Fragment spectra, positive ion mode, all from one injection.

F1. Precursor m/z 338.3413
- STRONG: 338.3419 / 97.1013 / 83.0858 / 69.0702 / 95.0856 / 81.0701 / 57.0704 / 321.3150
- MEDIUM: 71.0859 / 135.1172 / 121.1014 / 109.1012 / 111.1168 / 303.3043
C22H44NO+; most likely C22H43NO as [M+H]+. No structure assigned. Estimated probability 0.94. Retention 540 s.
Peaks: 57.0704 = C4H9+; 69.0702 = C5H9+; 71.0859 = C5H11+; 81.0701 = C6H9+; 83.0858 = C6H11+; 95.0856 = C7H11+; 97.1013 = C7H13+; 109.1012 = C8H13+; 111.1168 = C8H15+; 121.1014 = C9H13+; 135.1172 = C10H15+; 303.3043 = C22H39+ loss of H2O + NH3; 321.3150 = C22H41O+ loss of NH3; 338.3419 = C22H44NO+ (precursor)

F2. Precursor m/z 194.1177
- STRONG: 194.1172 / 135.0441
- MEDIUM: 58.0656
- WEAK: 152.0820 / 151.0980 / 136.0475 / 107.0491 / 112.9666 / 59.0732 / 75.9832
[M]+ of C11H16NO2; best candidate, uncertain: (4-carboxyphenyl)methyl-trimethylazanium, C[N+](C)(C)Cc1ccc(C(=O)O)cc1. Estimated probability 0.57. Retention 516 s.
Ranked candidates for C11H16NO2 [M]+: (4-carboxyphenyl)methyl-trimethylazanium, C[N+](C)(C)Cc1ccc(C(=O)O)cc1: 57%; (3-carboxyphenyl)methyl-trimethylazanium, C[N+](C)(C)Cc1cccc(C(=O)O)c1: 6%; none of these: 37%
Peaks: 58.0656 = C3H8N+ loss of C8H8O2; 135.0441 = C8H7O2+ loss of C3H9N; 194.1172 = C11H16NO2+ (precursor)

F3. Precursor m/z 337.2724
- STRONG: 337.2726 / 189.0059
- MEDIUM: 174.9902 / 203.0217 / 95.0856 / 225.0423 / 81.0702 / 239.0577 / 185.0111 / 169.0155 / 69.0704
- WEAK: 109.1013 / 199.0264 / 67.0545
Tentative composition C21H37O3+. This scan alone may not settle the call. Some main peaks are unassigned, so the spectrum may be mixed. Retention 478 s.

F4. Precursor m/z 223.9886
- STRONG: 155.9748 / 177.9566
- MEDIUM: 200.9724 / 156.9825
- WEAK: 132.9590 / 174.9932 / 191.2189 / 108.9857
Likely inorganic or metal-containing ion. Estimated probability 0.80. Retention 494 s.

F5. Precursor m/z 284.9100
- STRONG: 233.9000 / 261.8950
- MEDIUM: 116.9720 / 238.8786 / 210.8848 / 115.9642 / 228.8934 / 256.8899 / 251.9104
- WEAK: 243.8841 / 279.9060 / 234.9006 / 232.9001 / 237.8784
Likely inorganic or metal-containing ion. Estimated probability 0.80. Retention 484 s.

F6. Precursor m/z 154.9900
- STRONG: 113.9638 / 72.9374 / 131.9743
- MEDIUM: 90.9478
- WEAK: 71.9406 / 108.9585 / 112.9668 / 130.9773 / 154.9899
Likely inorganic or metal-containing ion. Estimated probability 0.80. Retention 518 s.

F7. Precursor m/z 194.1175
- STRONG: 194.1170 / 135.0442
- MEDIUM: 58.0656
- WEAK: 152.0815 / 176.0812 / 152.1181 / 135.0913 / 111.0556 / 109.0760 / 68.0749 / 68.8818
C11H16NO2+; most likely C11H15NO2 as [M+H]+. No structure assigned. This scan alone may not settle the call. Estimated probability 0.86. Retention 548 s.
Ranked candidates for C11H15NO2 [M+H]+: 1,3-Benzodioxolylbutanamine, CCC(N)Cc1ccc2c(c1)OCO2: 11%; 3-[[ethyl(methyl)amino]methyl]benzoic acid, CCN(C)Cc1cccc(C(=O)O)c1: 5%; none of these: 84%
Peaks: 58.0656 = C3H8N+ loss of C8H8O2; 135.0442 = C8H7O2+ loss of C3H9N; 194.1170 = C11H16NO2+ (precursor)

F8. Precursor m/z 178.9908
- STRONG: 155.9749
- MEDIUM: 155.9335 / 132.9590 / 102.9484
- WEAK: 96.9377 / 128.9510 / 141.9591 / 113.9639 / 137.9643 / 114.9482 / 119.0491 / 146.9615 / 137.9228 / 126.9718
Likely inorganic or metal-containing ion. Estimated probability 0.80. Retention 515 s.

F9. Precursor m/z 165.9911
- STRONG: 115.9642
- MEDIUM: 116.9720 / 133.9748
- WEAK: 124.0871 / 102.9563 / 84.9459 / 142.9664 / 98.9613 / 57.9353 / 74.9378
Likely inorganic or metal-containing ion. Estimated probability 0.80. Retention 483 s.

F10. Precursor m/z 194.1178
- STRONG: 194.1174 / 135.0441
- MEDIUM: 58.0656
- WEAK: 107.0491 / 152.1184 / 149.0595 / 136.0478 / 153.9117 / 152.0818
[M]+ of C11H16NO2; best candidate, uncertain: (4-carboxyphenyl)methyl-trimethylazanium, C[N+](C)(C)Cc1ccc(C(=O)O)cc1. Estimated probability 0.57. Retention 487 s.
Ranked candidates for C11H16NO2 [M]+: (4-carboxyphenyl)methyl-trimethylazanium, C[N+](C)(C)Cc1ccc(C(=O)O)cc1: 57%; (3-carboxyphenyl)methyl-trimethylazanium, C[N+](C)(C)Cc1cccc(C(=O)O)c1: 6%; none of these: 37%
Peaks: 58.0656 = C3H8N+ loss of C8H8O2; 135.0441 = C8H7O2+ loss of C3H9N; 194.1174 = C11H16NO2+ (precursor)

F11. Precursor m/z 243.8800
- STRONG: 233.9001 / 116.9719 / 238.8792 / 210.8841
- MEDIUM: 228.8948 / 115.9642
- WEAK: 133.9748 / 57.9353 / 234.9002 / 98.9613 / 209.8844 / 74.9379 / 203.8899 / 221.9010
Likely inorganic or metal-containing ion. Estimated probability 0.80. Retention 497 s.

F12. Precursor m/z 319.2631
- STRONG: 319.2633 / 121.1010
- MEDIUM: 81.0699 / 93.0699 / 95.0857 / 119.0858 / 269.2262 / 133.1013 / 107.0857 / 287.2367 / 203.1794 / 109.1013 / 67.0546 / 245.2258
A weak lead: FA 20:3;O methyl ester, C21H36O3, [M+H-H2O]+. Estimated probability 0.73. Retention 523 s.
Peaks: 67.0546 = C5H7+; 81.0699 = C6H9+; 93.0699 = C7H9+; 95.0857 = C7H11+; 107.0857 = C8H11+; 109.1013 = C8H13+; 119.0858 = C9H11+; 121.1010 = C9H13+ loss of C12H22O2; 133.1013 = C10H13+ loss of C11H22O2; 203.1794 = C15H23+ loss of C6H12O2; 245.2258 = C18H29+ loss of C3H6O2; 269.2262 = C20H29+ loss of CH6O2; 287.2367 = C20H31O+ loss of CH4O; 319.2633 = C21H35O2+ (precursor)

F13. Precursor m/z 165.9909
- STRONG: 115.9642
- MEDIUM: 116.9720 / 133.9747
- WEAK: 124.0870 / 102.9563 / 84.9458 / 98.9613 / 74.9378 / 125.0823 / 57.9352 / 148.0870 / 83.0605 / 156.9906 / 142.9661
Likely inorganic or metal-containing ion. Estimated probability 0.80. Retention 544 s.

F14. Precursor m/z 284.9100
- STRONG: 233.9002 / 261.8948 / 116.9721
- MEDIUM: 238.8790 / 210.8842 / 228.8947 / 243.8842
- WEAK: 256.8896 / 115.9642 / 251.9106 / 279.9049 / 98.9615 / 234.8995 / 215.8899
Likely inorganic or metal-containing ion. Estimated probability 0.80. Retention 514 s.

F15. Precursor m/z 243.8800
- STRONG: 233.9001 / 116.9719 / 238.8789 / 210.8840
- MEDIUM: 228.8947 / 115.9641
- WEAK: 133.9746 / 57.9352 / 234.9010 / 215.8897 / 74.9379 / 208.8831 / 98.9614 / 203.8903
Likely inorganic or metal-containing ion. Estimated probability 0.80. Retention 558 s.

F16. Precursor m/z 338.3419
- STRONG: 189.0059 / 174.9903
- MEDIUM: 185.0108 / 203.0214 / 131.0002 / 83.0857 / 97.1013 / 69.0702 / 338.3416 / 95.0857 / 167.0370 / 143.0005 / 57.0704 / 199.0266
The ion is C22H44NO+. Some main peaks are unassigned, so the spectrum may be mixed. Retention 500 s.

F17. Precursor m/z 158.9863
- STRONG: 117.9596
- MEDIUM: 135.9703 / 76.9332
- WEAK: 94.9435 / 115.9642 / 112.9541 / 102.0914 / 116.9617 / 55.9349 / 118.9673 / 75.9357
Likely inorganic or metal-containing ion. Estimated probability 0.80. Retention 504 s.

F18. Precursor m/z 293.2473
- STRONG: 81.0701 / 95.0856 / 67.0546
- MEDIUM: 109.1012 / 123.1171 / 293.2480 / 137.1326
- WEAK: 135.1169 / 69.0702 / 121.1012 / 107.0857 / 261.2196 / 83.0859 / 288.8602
A weak lead: FA 18:3 methyl ester, C19H32O2, [M+H]+. Estimated probability 0.58. Retention 507 s.
Peaks: 67.0546 = C5H7+; 69.0702 = C5H9+; 81.0701 = C6H9+; 83.0859 = C6H11+; 95.0856 = C7H11+ loss of C12H22O2; 107.0857 = C8H11+ loss of C11H22O2; 109.1012 = C8H13+ loss of C11H20O2; 121.1012 = C9H13+ loss of C10H20O2; 123.1171 = C9H15+ loss of C10H18O2; 135.1169 = C10H15+ loss of C9H18O2; 137.1326 = C10H17+ loss of C9H16O2; 293.2480 = C19H33O2+ (precursor)

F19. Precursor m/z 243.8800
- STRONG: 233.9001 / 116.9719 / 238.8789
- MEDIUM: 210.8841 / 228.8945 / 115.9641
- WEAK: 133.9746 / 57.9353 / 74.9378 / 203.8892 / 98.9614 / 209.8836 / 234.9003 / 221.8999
Likely inorganic or metal-containing ion. Estimated probability 0.80. Retention 527 s.

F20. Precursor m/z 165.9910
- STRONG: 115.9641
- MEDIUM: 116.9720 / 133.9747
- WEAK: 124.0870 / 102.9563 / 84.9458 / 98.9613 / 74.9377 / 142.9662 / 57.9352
Likely inorganic or metal-containing ion. Estimated probability 0.80. Retention 513 s.

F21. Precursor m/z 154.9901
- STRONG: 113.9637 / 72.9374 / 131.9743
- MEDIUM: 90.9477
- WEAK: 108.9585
Likely inorganic or metal-containing ion. Estimated probability 0.80. Retention 551 s.

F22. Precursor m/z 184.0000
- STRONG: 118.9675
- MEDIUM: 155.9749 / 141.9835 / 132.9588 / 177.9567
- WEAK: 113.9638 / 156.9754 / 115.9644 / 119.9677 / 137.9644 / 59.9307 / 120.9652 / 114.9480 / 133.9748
Likely inorganic or metal-containing ion. Estimated probability 0.80. Retention 548 s.

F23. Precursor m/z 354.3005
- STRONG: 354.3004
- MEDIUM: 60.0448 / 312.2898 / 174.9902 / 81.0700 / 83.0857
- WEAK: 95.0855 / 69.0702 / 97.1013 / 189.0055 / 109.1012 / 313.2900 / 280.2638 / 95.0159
The ion is C21H40NO3+. This scan alone may not settle the call. Estimated probability 0.92. Retention 494 s.
Ranked candidates: methyl 10-acetamido-9-hydroxyoctadecanoate, CCCCCCCCC(NC(C)=O)C(O)CCCCCCCC(=O)OC as [M+H-H2O]+: 14%; CCCCCCCCC1N=C(C)OC1CCCCCCCC(=O)OC as [M+H]+: 6%; methyl 8-[(2S,3R)-1-acetyl-3-octylaziridin-2-yl]octanoate, CCCCCCCCC1C(CCCCCCCC(=O)OC)N1C(C)=O as [M+H]+: 6%; CCCCCCCCC1OC(C)=NC1CCCCCCCC(=O)OC as [M+H]+: 5%; none of these: 69%
Peaks: 60.0448 = C2H6NO+; 69.0702 = C5H9+; 81.0700 = C6H9+; 83.0857 = C6H11+; 95.0855 = C7H11+; 97.1013 = C7H13+; 109.1012 = C8H13+; 280.2638 = C18H34NO+ loss of C3H6O2; 312.2898 = C19H38NO2+ loss of C2H2O; 354.3004 = C21H40NO3+ (precursor)

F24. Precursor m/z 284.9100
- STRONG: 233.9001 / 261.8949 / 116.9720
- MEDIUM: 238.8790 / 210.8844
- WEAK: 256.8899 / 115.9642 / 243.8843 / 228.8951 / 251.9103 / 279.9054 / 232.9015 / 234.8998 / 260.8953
Likely inorganic or metal-containing ion. Estimated probability 0.80. Retention 545 s.

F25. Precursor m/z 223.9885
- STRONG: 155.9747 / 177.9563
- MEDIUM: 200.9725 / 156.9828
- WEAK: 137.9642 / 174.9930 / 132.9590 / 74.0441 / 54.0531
Likely inorganic or metal-containing ion. Estimated probability 0.80. Retention 524 s.

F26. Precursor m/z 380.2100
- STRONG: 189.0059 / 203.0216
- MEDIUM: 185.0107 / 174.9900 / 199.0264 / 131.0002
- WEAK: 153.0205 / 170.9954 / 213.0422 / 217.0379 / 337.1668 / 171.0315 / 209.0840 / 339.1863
Likely metal adduct ion. Estimated probability 0.57. Retention 500 s.

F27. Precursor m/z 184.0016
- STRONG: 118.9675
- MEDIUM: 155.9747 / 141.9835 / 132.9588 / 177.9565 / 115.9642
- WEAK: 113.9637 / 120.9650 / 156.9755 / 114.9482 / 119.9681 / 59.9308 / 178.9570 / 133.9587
Likely inorganic or metal-containing ion. Estimated probability 0.80. Retention 516 s.

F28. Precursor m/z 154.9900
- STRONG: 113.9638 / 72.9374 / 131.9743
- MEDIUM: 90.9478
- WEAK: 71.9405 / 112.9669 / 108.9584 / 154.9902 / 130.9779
Likely inorganic or metal-containing ion. Estimated probability 0.80. Retention 488 s.

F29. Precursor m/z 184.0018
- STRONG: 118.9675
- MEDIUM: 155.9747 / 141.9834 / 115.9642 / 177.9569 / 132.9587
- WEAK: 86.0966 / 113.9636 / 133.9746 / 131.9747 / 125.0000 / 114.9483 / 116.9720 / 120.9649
Likely inorganic or metal-containing ion. Estimated probability 0.80. Retention 486 s.

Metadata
Organism: Mus musculus
MS platform: Q Exactive
Material: stomach
Method: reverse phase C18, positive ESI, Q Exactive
Extract: methanol-water (1:1)
Dataset: ABX 3D Mouse Plates 1-16
Repository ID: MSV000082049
